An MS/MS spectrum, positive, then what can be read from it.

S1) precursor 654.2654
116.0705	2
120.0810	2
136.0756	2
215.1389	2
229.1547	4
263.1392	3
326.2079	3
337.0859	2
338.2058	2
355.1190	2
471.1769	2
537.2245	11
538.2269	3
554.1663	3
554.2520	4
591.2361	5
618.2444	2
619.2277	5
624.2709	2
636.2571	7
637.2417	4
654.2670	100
Losses from the precursor: H2O + NH3 to 619.2277, 2 H2O to 618.2444. Fragments with one fitting formula: 136.0756 C8H10NO+, 120.0810 C8H10N+, 116.0705 C5H10NO2+. Candidate ion formulas, none certain: C34H44N3O6S2+, score 0.15. Retention 2.6 min.

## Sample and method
Mass spectrometer: Q Exactive
Method: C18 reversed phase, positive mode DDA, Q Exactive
Run type: pooled QC
Project: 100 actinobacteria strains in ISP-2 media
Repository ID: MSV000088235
